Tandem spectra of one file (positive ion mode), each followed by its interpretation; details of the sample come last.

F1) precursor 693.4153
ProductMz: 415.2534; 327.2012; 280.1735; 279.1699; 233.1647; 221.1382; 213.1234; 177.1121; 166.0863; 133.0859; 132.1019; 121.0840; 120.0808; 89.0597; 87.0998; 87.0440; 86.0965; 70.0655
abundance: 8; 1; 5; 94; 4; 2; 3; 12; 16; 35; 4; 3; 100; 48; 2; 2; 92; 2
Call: By mass alone: 120.0808 C8H10N+, 89.0597 C4H9O2+, 86.0965 C5H12N+. Formula candidates: C33H61N2O13+ (score 0.14, explains 91%). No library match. Retention time: 157 s.

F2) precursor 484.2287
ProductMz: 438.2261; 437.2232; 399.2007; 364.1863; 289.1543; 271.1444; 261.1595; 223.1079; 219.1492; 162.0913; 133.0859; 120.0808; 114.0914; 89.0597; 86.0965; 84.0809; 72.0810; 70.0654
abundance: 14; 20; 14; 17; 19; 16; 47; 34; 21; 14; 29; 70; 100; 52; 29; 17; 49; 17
annotation: -; -; C20H31O8+; C18H26N3O5+; C16H21N2O3+; C16H19N2O2+; C15H21N2O2+; C11H15N2O3+; C13H19N2O+; C10H12NO+; -; C8H10N+; C6H12NO+; C4H9O2+; C5H12N+; C5H10N+; C4H10N+; C4H8N+
Call: Likely formula C22H33N3O9 ([M+H]+, ion C22H34N3O9+). Retention time: 154 s.
Ranked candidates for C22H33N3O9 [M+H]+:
CC(C)C(NC1OC(CO)C(O)C(O)C1O)C(=O)NC(Cc1ccccc1)C(=O)NCC(=O)O (in silico): 0.13
other: 0.87

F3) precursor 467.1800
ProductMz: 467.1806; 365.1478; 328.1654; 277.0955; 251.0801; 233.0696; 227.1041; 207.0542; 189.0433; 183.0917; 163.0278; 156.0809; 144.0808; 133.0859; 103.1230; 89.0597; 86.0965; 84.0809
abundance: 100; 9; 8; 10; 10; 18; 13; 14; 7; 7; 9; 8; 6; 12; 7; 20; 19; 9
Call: By mass alone: 156.0809 C11H10N+, 144.0808 C10H10N+, 103.1230 C5H15N2+, 89.0597 C4H9O2+, 86.0965 C5H12N+, 84.0809 C5H10N+. No confident formula. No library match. Retention time: 154 s.

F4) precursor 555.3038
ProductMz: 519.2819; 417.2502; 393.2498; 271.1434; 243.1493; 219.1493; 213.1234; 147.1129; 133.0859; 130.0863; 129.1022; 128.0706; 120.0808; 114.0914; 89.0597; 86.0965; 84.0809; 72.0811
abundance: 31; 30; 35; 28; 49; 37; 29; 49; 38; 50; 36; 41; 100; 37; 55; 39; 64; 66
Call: Losses from the precursor: 2 H2O to 519.2819, C6H10O5 to 393.2498. By mass alone: 147.1129 C6H15N2O2+, 130.0863 C6H12NO2+, 129.1022 C6H13N2O+, 128.0706 C6H10NO2+, 120.0808 C8H10N+, 114.0914 C6H12NO+, 89.0597 C4H9O2+, 86.0965 C5H12N+, 84.0809 C5H10N+, 72.0811 C4H10N+. Formula candidates: C29H44N2NaO7+ (score 0.12, explains 100%). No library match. Retention time: 152 s.

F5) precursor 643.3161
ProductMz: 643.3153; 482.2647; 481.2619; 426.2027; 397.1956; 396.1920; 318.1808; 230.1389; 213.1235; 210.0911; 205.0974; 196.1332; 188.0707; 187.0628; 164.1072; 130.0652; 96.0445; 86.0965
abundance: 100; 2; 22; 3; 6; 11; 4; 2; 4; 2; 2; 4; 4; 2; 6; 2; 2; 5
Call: Losses from the precursor: C6H10O5 to 481.2619. By mass alone: 164.1072 C10H14NO+, 130.0652 C9H8N+, 96.0445 C5H6NO+, 86.0965 C5H12N+. No confident formula. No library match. Retention time: 153 s.

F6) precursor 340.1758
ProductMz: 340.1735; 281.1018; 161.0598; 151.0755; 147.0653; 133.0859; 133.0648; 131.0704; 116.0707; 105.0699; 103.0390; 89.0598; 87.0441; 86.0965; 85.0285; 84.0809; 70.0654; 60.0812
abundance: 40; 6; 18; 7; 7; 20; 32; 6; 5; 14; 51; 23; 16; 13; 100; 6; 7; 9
annotation: C17H26NO6+ precursor; C14H17O6+; C10H9O2+; C9H11O2+; C6H11O4+; -; C9H9O+; C6H11O3+; C5H10NO2+; C8H9+; C4H7O3+; C4H9O2+; C4H7O2+; C5H12N+; C4H5O2+; C5H10N+; C4H8N+; C3H10N+
Call: A weak lead: CAR 10:4;O2, C17H25NO6, [M+H]+. Retention time: 153 s.

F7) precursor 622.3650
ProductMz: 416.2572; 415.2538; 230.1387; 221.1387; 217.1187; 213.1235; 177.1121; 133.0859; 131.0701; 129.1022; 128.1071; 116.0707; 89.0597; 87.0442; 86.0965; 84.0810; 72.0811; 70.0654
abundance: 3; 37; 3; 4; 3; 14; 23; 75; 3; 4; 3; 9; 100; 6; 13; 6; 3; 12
annotation: -; C18H39O10+; -; -; -; -; C8H17O4+; -; -; -; -; -; C4H9O2+; C4H7O2+; -; -; -; -
Call: Best ion formula, uncertain: C26H56NO15+. Retention time: 150 s.
Ranked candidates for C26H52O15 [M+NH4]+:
CC1OC(OCCOCCOCCOCCOCCOCCOCCOCCOCCOCCO)C(O)C(O)C1O (in silico): 0.10
OCCOCCOCCOCCOCCOCCOCCOCCOCCOCCOC1CC(O)C(O)C(CO)O1 (in silico): 0.03
other: 0.87

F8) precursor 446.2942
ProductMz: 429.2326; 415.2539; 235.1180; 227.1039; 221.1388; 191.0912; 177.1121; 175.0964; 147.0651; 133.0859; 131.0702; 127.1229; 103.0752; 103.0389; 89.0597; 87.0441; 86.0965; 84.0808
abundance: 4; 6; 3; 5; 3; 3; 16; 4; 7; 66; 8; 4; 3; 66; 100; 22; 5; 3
annotation: -; C18H39O10+; -; -; -; -; C8H17O4+; C8H15O4+; C6H11O4+; -; C6H11O3+; -; -; C4H7O3+; C4H9O2+; C4H7O2+; -; -
Call: Likely formula C19H40O10 ([M+NH4]+, ion C19H44NO10+). Class: Organooxygen compounds. Retention time: 156 s.
Ranked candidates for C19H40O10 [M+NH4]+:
nonaethylene glycol monomethyl ether, COCCOCCOCCOCCOCCOCCOCCOCCOCCO: 0.30
CC(O)COCCOCCOCCOCCOCCOCCOCCOCCO: 0.03
other: 0.67

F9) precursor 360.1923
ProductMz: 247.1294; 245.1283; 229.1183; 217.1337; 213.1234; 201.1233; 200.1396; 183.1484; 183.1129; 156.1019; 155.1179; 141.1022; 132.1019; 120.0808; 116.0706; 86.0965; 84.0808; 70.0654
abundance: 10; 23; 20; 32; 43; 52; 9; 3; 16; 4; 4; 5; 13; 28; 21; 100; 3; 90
annotation: -; C14H17N2O2+; C10H17N2O4+; C13H17N2O+; C10H17N2O3+; C9H17N2O3+; C9H18N3O2+; -; C9H15N2O2+; -; -; C7H13N2O+; C6H14NO2+; C8H10N+; C5H10NO2+; C5H12N+; -; C4H8N+
Call: Likely Phe-Pro-Pro, NC(Cc1ccccc1)C(=O)N1CCCC1C(=O)N1CCCC1C(=O)O or a close isomer (C19H25N3O4, [M+H]+). Class: Polypeptides. Retention time: 159 s.
Ranked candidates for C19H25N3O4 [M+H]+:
Phe-Pro-Pro, NC(Cc1ccccc1)C(=O)N1CCCC1C(=O)N1CCCC1C(=O)O: 0.72
other: 0.28

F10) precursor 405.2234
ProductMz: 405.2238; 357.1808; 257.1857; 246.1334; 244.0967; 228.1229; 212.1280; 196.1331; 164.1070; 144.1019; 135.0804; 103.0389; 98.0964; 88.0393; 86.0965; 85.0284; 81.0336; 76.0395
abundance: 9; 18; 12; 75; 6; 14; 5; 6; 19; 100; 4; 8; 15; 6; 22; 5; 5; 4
annotation: C18H33N2O8+ precursor; -; C13H25N2O3+; C11H20NO5+; -; C11H18NO4+; C11H18NO3+; C11H18NO2+; C10H14NO+; C7H14NO2+; C9H11O+; C4H7O3+; C6H12N+; C3H6NO2+; C5H12N+; C4H5O2+; C5H5O+; C2H6NO2+
Call: Likely formula C18H32N2O8 ([M+H]+, ion C18H33N2O8+). Class: Carboxylic acids and derivatives. Retention time: 159 s.

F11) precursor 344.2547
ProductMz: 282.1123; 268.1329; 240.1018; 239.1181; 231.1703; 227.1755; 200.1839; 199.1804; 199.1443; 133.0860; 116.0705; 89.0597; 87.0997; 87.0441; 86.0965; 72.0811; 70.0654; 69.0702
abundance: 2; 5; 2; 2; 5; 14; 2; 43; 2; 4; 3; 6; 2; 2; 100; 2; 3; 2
annotation: -; -; -; -; C11H23N2O3+; C12H23N2O2+; -; C11H23N2O+; -; -; -; -; -; -; C5H12N+; -; -; -
Call: [M+H]+ of C17H33N3O4; a weak lead is Leu-Ile-Val, CCC(C)C(NC(=O)C(N)CC(C)C)C(=O)NC(C(=O)O)C(C)C or something close to it. Retention time: 158 s.
Ranked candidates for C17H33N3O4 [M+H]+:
Ile-Ile-Val, CCC(C)C(N)C(=O)NC(C(=O)NC(C(=O)O)C(C)C)C(C)CC: 0.18
Leu-Ile-Val, CCC(C)C(NC(=O)C(N)CC(C)C)C(=O)NC(C(=O)O)C(C)C: 0.07
Ile-Leu-Val, CCC(C)C(N)C(=O)NC(CC(C)C)C(=O)NC(C(=O)O)C(C)C: 0.07
Leu-Leu-Val, CC(C)CC(N)C(=O)NC(CC(C)C)C(=O)NC(C(=O)O)C(C)C: 0.05
other: 0.63

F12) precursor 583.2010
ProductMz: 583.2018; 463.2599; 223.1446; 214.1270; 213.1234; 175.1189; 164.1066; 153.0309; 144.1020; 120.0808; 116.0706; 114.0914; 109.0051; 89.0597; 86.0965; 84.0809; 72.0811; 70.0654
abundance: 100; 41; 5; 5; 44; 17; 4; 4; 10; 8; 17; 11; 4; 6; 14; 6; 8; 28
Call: By mass alone: 144.1020 C7H14NO2+, 120.0808 C8H10N+, 116.0706 C5H10NO2+, 114.0914 C6H12NO+, 89.0597 C4H9O2+, 86.0965 C5H12N+, 84.0809 C5H10N+, 72.0811 C4H10N+, 70.0654 C4H8N+. No confident formula. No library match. Retention time: 151 s.

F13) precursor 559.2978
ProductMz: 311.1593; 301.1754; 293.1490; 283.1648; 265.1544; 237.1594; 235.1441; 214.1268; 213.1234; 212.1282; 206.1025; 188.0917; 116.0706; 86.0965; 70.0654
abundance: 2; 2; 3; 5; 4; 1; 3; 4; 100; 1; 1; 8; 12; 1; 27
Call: By mass alone: 116.0706 C5H10NO2+, 70.0654 C4H8N+. Formula candidates: C25H43N4O10+ (score 0.13, explains 95%). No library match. Retention time: 151 s.

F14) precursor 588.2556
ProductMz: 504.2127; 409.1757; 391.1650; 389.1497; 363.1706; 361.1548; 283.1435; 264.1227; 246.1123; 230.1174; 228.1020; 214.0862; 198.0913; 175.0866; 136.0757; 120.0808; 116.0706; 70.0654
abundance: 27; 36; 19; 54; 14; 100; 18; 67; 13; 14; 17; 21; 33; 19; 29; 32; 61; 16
annotation: C28H30N3O6+; C23H25N2O5+; C23H23N2O4+; -; C22H23N2O3+; C22H21N2O3+; C17H19N2O2+; C14H18NO4+; C14H16NO3+; C14H16NO2+; C14H14NO2+; C13H12NO2+; C13H12NO+; C10H11N2O+; C8H10NO+; C8H10N+; C5H10NO2+; C4H8N+
Call: Likely formula C29H37N3O10 ([M+H]+, ion C29H38N3O10+). Class: Carboxylic acids and derivatives. Retention time: 150 s.
Ranked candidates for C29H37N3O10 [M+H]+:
O=C(NC(Cc1ccc(O)cc1)C(=O)N1CCCC1C(=O)O)C(Cc1ccccc1)NCC(=O)C(O)C(O)C(O)CO (in silico): 0.11
other: 0.89

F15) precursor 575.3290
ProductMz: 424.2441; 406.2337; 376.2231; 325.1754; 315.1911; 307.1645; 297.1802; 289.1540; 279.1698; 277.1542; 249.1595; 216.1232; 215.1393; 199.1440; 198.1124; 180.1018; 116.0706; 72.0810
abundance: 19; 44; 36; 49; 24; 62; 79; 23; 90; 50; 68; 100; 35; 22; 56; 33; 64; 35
annotation: C21H34N3O6+; C23H34O6+•; C22H32O5+•; C16H25N2O5+; C15H27N2O5+; C16H23N2O4+; C15H25N2O4+; C16H21N2O3+; C15H23N2O3+; C15H21N2O3+; C14H21N2O2+; C10H18NO4+; C10H19N2O3+; C10H19N2O2+; C10H16NO3+; C10H14NO2+; C5H10NO2+; C4H10N+
Call: Best ion formula, uncertain: C26H47N4O10+. Retention time: 150 s.

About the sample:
Species: Homo sapiens
Acquired on: Q Exactive
Study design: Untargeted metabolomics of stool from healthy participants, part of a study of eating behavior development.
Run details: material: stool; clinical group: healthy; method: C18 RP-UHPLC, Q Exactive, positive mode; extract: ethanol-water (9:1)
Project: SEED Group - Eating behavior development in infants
Keywords: Metabolomics
